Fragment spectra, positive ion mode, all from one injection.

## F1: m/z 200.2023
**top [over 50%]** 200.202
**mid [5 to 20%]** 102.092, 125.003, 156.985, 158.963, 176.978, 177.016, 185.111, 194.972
Tentative composition C12H26NO+. RT 328 s.

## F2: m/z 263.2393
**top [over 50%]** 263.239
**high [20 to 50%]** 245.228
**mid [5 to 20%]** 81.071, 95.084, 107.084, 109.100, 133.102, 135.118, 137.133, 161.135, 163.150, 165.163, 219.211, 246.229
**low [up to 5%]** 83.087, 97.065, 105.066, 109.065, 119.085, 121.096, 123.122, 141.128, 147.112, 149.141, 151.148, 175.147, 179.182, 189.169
Losses from the precursor: H2O to 245.228. Likely formula C18H32O2 ([M+H-H2O]+, ion C18H31O+). Likely class: Fatty Acyls. (p = 0.79). RT 359 s.

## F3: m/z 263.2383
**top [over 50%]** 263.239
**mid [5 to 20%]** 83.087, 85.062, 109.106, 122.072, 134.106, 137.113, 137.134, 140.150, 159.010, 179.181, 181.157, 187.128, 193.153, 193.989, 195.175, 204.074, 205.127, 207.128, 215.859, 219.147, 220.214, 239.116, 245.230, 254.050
Losses from the precursor: C5H8 to 195.175. The ion is C18H31O+. This scan alone may not settle the call. RT 357 s.

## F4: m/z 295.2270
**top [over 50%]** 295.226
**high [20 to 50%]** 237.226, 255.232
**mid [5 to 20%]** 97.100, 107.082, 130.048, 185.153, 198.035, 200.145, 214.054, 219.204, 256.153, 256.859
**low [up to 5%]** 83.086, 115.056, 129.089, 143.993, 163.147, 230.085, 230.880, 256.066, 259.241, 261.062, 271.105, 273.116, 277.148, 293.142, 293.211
Tentative composition C18H31O3+. This scan alone may not settle the call. RT 340 s.

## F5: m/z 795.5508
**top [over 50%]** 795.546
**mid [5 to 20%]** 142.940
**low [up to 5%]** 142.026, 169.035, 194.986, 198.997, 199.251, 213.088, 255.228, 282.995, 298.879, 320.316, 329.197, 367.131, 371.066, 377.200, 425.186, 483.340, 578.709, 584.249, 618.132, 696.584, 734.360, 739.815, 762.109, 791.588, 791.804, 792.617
Tentative composition C39H80NaO14+. This ion alone may not settle the call. RT 341 s.

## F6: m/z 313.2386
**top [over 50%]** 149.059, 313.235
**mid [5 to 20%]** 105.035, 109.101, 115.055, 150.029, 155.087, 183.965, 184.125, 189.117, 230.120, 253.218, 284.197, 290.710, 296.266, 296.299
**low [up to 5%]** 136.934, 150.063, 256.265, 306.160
Tentative composition C18H33O4+. This scan alone may not settle the call. (p = 0.84). RT 330 s.

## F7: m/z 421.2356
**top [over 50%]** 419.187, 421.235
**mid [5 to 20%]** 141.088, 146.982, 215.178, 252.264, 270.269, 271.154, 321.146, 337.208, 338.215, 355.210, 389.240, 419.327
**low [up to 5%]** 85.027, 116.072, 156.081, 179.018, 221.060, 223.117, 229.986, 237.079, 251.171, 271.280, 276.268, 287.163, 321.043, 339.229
Assigned ions: 321.146 C12H27NaO6P+, 141.088 C6H14NaO2+. Tentative composition C18H39NaO7P+. RT 358 s.

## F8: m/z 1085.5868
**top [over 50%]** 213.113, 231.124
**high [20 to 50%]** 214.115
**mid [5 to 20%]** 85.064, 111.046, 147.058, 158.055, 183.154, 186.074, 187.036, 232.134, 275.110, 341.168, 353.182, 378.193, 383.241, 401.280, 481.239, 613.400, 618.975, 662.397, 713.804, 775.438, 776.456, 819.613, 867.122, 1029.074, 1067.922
Likely formula C51H88O24 ([M+H]+, ion C51H89O24+). Likely class: Organooxygen compounds. This scan alone may not settle the call. (p = 0.87). RT 354 s.

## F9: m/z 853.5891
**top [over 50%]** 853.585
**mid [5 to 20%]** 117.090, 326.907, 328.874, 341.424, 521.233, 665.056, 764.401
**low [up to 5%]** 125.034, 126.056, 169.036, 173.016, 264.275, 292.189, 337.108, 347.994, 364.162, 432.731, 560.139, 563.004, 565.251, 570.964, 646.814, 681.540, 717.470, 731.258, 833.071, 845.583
The ion is C42H86NaO15+. This ion alone may not settle the call. RT 355 s.

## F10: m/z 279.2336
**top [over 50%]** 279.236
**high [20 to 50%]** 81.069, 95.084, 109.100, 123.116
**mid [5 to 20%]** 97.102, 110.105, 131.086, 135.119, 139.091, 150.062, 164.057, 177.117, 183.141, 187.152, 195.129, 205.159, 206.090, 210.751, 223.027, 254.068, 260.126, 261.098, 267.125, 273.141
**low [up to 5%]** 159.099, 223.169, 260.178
Losses from the precursor: C4H8 to 223.169. Low-mass fragments fit 97.102 C7H13+. Ranked ion formulas (unconfirmed): C18H31O2+ (42% of fragment height). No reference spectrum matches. RT 339 s.

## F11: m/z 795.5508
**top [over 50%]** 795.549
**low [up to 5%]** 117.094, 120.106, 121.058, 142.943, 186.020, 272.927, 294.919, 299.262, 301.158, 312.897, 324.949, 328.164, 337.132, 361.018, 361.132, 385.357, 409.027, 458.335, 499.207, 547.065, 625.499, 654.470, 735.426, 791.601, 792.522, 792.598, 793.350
Tentative composition C39H80NaO14+. This ion alone may not settle the call. RT 342 s.

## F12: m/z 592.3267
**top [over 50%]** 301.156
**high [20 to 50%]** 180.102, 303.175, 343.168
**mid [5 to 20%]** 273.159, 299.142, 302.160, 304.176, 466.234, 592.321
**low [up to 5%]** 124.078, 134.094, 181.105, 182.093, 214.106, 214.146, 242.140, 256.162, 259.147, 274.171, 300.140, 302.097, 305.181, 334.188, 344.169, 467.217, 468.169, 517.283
Ranked ion formulas (unconfirmed): C35H46NO7+ (94% of fragment height). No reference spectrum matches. RT 365 s.

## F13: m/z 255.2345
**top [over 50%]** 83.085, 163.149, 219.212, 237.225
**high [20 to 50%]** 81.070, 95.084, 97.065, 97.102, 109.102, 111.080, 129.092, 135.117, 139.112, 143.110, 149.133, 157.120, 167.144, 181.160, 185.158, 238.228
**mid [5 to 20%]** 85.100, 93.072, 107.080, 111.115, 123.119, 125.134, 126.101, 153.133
Losses from the precursor: 2 H2O to 219.212. The ion is C16H31O2+. (p = 1.00). RT 338 s.

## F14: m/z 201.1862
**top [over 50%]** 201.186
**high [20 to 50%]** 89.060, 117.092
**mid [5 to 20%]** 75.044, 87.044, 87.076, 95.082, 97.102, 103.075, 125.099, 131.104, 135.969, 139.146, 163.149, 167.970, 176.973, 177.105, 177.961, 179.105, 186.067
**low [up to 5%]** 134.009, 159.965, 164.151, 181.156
Likely formula C12H24O2 ([M+H]+, ion C12H25O2+). RT 369 s.

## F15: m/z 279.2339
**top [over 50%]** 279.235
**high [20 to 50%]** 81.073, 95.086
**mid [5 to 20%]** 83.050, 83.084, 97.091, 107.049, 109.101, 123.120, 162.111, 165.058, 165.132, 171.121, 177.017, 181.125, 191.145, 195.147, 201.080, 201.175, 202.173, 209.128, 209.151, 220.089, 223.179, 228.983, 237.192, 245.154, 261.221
Losses from the precursor: H2O to 261.221. Tentative composition C18H31O2+. RT 346 s.

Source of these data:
Organism or sample type: Homo sapiens
MS platform: impact
Preparation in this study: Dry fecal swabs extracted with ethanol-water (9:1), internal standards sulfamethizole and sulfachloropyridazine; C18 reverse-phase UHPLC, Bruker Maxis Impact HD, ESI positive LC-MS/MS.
Clinical group: healthy
Time: day 24
Extract: ethanol-water (9:1)
Method: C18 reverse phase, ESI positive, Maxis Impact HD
Material: feces
Title: Malawi Legume Study
